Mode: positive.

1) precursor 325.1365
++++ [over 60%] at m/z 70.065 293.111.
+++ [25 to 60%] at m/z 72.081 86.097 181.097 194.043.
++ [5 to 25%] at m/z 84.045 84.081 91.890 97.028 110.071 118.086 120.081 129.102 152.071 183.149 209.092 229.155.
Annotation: Losses from the precursor: CH4O to 293.111. By mass alone: 152.071 C8H10NO2+, 129.102 C6H13N2O+, 120.081 C8H10N+, 118.086 C5H12NO2+, 110.071 C5H8N3+, 97.028 C5H5O2+, 86.097 C5H12N+, 84.081 C5H10N+, 84.045 C4H6NO+, 72.081 C4H10N+, 70.065 C4H8N+. Commonly read as 110.071 (histidine immonium), 86.097 (leucine or isoleucine immonium), 84.081 (lysine or pipecolate immonium), though other structures fit. No formula scored well. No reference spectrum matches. Elutes at 1.8 min.

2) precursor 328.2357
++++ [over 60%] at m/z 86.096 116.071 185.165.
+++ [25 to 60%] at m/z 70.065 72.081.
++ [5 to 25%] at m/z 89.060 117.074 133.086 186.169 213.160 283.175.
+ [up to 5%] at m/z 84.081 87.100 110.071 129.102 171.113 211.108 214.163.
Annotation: By mass alone: 116.071 C5H10NO2+, 89.060 C4H9O2+, 86.096 C5H12N+, 72.081 C4H10N+, 70.065 C4H8N+. Commonly read as 89.060 (polyethylene glycol unit), 86.096 (leucine or isoleucine immonium), 70.065 (proline immonium), though other structures fit. No formula scored well. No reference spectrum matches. Elutes at 1.9 min.

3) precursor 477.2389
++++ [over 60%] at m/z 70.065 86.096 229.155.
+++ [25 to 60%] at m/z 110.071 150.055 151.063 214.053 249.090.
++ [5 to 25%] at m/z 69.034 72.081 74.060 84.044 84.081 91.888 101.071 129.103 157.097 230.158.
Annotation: Ion C20H37N4O7S+, likely [M+H]+ of C20H36N4O7S; structure open. This scan alone may not settle the call. (p = 0.89). Elutes at 1.9 min.
Peaks: m/z 229.155 C11H21N2O3+ | m/z 214.053 C9H12NO3S+ | m/z 157.097 C7H13N2O2+ | m/z 151.063 C8H9NO2+• | m/z 150.055 C8H8NO2+ | m/z 129.103 C6H13N2O+ | m/z 110.071 C5H8N3+ | m/z 101.071 C4H9N2O+ | m/z 86.096 C5H12N+ | m/z 84.081 C5H10N+ | m/z 84.044 C4H6NO+ | m/z 74.060 C3H8NO+ | m/z 72.081 C4H10N+ | m/z 70.065 C4H8N+ | m/z 69.034 C4H5O+

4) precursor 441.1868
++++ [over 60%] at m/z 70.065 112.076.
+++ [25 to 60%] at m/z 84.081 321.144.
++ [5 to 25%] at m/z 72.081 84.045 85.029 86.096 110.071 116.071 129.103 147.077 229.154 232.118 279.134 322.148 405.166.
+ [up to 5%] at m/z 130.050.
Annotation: Tentative composition C20H29N2O9+. This spectrum alone may not be enough to confirm it. (p = 0.58). Elutes at 1.9 min.
Peaks: m/z 405.166 C20H25N2O7+ loss of 2 H2O | m/z 321.144 C16H21N2O5+ | m/z 279.134 C14H19N2O4+ | m/z 232.118 C10H18NO5+ | m/z 229.154 C11H21N2O3+ | m/z 147.077 C5H11N2O3+ | m/z 130.050 C5H8NO3+ | m/z 129.103 C6H13N2O+ | m/z 116.071 C5H10NO2+ | m/z 112.076 C6H10NO+ | m/z 86.096 C5H12N+ | m/z 85.029 C4H5O2+ | m/z 84.081 C5H10N+ | m/z 84.045 C4H6NO+ | m/z 72.081 C4H10N+ | m/z 70.065 C4H8N+
Candidates for C20H28N2O9 [M+H]+, with the chance of each: 6% NC(Cc1ccc(O)cc1)C(=O)N1CCCC1C(=O)OCC1OC(O)C(O)C(O)C1O | 4% O=C(O)C1CCCN1C(=O)C(Cc1ccc(O)cc1)NCC1(O)OC(CO)C(O)C1O (in silico) | 90% not listed

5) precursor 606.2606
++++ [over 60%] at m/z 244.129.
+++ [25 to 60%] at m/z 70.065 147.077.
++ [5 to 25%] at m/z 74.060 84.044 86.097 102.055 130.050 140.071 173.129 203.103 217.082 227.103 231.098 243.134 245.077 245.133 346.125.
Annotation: Ion C24H40N5O13+, likely [M+H]+ of C24H39N5O13; structure open. This scan alone may not settle the call. (p = 0.89). Elutes at 2.0 min.
Peaks: m/z 346.125 C13H20N3O8+ | m/z 245.077 C9H13N2O6+ | m/z 244.129 C10H18N3O4+ | m/z 243.134 C11H19N2O4+ | m/z 231.098 C9H15N2O5+ | m/z 227.103 C10H15N2O4+ | m/z 217.082 C8H13N2O5+ | m/z 203.103 C8H15N2O4+ | m/z 173.129 C8H17N2O2+ | m/z 147.077 C5H11N2O3+ | m/z 140.071 C7H10NO2+ | m/z 130.050 C5H8NO3+ | m/z 102.055 C4H8NO2+ | m/z 86.097 C5H12N+ | m/z 84.044 C4H6NO+ | m/z 74.060 C3H8NO+ | m/z 70.065 C4H8N+

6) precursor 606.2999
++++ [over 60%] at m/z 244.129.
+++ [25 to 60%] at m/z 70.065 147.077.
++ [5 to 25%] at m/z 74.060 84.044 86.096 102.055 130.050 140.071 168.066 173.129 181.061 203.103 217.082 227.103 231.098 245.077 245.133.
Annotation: By mass alone: 173.129 C8H17N2O2+, 168.066 C8H10NO3+, 147.077 C5H11N2O3+, 140.071 C7H10NO2+, 130.050 C5H8NO3+, 102.055 C4H8NO2+, 86.096 C5H12N+, 84.044 C4H6NO+, 74.060 C3H8NO+, 70.065 C4H8N+. Commonly read as 70.065 (proline immonium), though other structures fit. Ranked ion formulas (unconfirmed): C28H45N3NaO10+ (score 0.09, explains 100%). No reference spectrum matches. Elutes at 2.1 min.

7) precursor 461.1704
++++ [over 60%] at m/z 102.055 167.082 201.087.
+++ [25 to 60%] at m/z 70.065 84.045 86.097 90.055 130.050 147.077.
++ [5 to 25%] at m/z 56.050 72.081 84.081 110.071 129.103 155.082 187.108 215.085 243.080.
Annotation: Ion C18H29N4O8S+, likely [M+H]+ of C18H28N4O8S; structure open. (p = 0.88). Elutes at 2.1 min.
Peaks: m/z 201.087 C8H13N2O4+ | m/z 187.108 C8H15N2O3+ | m/z 167.082 C8H11N2O2+ | m/z 155.082 C7H11N2O2+ | m/z 147.077 C5H11N2O3+ | m/z 130.050 C5H8NO3+ | m/z 129.103 C6H13N2O+ | m/z 110.071 C5H8N3+ | m/z 102.055 C4H8NO2+ | m/z 90.055 C3H8NO2+ | m/z 86.097 C5H12N+ | m/z 84.081 C5H10N+ | m/z 84.045 C4H6NO+ | m/z 72.081 C4H10N+ | m/z 70.065 C4H8N+ | m/z 56.050 C3H6N+
Candidates for C18H28N4O8S [M+H]+, with the chance of each: 13% CSCCC(NC(=O)C1CCC(=O)N1)C(=O)NC(CCC(=O)O)C(=O)NC(C)C(=O)O (in silico) | 87% not listed

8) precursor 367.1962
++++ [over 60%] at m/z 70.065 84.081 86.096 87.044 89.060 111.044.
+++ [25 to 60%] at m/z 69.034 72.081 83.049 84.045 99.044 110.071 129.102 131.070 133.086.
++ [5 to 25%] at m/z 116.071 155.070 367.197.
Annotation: By mass alone: 155.070 C8H11O3+, 133.086 C6H13O3+, 131.070 C6H11O3+, 129.102 C6H13N2O+, 116.071 C5H10NO2+, 111.044 C6H7O2+, 110.071 C5H8N3+, 99.044 C5H7O2+, 89.060 C4H9O2+, 87.044 C4H7O2+, 86.096 C5H12N+, 84.081 C5H10N+, 84.045 C4H6NO+, 83.049 C5H7O+, 72.081 C4H10N+, 70.065 C4H8N+, 69.034 C4H5O+. Commonly read as 133.086 (polyethylene glycol unit), 110.071 (histidine immonium), 89.060 (polyethylene glycol unit), though other structures fit. No formula scored well. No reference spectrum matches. Elutes at 2.2 min.

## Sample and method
Sample origin: Lactobacillus gasseri
MS platform: Q Exactive
Preparation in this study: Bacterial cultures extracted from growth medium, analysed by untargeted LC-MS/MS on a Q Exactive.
Strain: G000014425 | Lactobacillus gasseri ATCC 33323 = JCM 1131
Treatment: no bile acids (control)
Material: bacterial culture
Time: 0 h
Dataset: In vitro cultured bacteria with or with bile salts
Tags: Bile acids, Mono-culture
